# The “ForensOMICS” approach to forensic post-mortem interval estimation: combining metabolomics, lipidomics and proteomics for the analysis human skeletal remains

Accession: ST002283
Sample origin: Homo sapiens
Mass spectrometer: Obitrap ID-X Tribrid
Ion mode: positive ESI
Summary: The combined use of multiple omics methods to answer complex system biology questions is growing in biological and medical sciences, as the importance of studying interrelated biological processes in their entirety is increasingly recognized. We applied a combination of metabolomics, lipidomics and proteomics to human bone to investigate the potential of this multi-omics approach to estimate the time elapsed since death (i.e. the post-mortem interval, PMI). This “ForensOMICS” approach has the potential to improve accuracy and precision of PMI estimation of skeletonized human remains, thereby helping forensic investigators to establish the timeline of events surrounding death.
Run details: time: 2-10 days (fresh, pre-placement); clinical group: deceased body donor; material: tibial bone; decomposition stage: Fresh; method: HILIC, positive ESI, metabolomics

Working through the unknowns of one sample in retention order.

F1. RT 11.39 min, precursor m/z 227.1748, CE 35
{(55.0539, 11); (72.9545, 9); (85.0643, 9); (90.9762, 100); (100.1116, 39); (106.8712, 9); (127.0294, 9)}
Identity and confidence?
Ion formula probably C12H23N2O2+. This scan alone may not settle the call. Some main peaks are unassigned, so the spectrum may be mixed. The spectrum may be mixed.

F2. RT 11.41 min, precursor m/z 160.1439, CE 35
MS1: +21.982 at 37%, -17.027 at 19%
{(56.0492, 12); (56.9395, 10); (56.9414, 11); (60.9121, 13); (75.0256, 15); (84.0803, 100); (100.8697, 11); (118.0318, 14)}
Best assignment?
Ion formula probably C7H18N3O+.
Fragment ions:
  56.0492 C3H6N+
  84.0803 C5H10N+ (C2H8N2O lost)

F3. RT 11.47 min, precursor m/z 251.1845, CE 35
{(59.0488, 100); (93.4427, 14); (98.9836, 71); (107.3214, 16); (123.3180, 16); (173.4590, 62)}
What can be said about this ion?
The ion is C12H27O5+. This scan alone may not settle the call. Some main peaks are unassigned, so the spectrum may be mixed.

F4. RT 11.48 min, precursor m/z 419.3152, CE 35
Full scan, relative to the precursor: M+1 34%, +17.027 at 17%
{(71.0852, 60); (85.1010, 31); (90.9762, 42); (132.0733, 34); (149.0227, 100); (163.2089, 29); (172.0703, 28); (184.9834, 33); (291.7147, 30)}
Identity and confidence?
Ion C26H43O4+, likely [M+H]+ of C26H42O4; structure open. Some main peaks are unassigned, so the spectrum may be mixed.

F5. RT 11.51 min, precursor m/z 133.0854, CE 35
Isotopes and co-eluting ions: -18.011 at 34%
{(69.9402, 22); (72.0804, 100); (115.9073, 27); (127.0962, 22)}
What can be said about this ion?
Ion C6H13O3+, likely [M+H]+ of C6H12O3; structure open. Some main peaks are unassigned, so the spectrum may be mixed.

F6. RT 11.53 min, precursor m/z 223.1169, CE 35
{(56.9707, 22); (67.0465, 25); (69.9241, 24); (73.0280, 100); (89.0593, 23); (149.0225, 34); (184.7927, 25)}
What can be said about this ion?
No formula scored well. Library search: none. The spectrum may be mixed.

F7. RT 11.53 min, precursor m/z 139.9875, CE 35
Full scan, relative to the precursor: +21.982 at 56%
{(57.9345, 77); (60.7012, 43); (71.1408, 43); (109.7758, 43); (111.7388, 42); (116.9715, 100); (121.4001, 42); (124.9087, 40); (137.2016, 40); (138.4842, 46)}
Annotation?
Reads as inorganic or metal-containing ion. This scan alone may not settle the call.

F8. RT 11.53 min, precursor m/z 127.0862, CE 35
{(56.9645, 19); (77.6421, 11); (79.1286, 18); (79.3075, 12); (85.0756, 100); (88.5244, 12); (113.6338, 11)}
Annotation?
Ion C6H11N2O+, likely [M+H]+ of C6H10N2O; structure open. The spectrum may be mixed.
Fragment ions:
  85.0756 C4H9N2+ (C2H2O lost)

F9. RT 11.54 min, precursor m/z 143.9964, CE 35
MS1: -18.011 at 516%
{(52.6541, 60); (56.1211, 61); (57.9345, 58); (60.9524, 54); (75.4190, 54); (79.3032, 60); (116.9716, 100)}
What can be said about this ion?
Reads as inorganic or metal-containing ion. This scan alone may not settle the call.

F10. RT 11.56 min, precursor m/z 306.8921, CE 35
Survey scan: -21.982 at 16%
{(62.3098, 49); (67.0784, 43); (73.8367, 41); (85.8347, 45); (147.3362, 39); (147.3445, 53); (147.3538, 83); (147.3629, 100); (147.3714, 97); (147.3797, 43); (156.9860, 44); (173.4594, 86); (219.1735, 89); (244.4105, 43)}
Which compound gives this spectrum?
Reads as inorganic or metal-containing ion. This scan alone may not settle the call.

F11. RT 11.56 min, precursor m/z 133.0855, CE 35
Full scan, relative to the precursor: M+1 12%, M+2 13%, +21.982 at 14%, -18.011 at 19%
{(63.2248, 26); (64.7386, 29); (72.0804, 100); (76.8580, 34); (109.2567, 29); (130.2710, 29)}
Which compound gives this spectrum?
The ion is C6H13O3+. This scan alone may not settle the call. Some main peaks are unassigned, so the spectrum may be mixed.

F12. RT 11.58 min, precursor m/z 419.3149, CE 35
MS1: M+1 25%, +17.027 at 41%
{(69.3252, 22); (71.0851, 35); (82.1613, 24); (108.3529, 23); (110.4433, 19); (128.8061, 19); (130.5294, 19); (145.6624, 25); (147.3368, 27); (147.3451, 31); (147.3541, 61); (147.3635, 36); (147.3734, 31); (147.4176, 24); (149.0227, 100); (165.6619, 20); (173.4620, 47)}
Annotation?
The ion is C26H43O4+. This scan alone may not settle the call. Some main peaks are unassigned, so the spectrum may be mixed.

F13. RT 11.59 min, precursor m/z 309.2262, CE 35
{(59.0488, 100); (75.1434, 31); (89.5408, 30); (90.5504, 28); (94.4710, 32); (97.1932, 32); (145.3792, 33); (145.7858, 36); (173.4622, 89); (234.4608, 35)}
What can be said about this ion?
Ion formula probably C15H33O6+. This scan alone may not settle the call. Some main peaks are unassigned, so the spectrum may be mixed.

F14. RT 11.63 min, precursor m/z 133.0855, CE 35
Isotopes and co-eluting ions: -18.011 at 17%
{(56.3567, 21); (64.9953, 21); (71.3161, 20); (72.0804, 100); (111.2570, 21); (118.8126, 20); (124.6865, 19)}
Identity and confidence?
The ion is C6H13O3+. This scan alone may not settle the call. Some main peaks are unassigned, so the spectrum may be mixed.

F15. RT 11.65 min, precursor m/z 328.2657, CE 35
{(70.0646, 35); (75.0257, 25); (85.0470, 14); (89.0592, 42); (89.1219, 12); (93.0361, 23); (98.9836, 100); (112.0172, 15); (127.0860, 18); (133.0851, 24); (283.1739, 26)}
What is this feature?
Ion formula probably C19H38NOS+. This ion alone may not settle the call. Some main peaks are unassigned, so the spectrum may be mixed. The spectrum may be mixed.
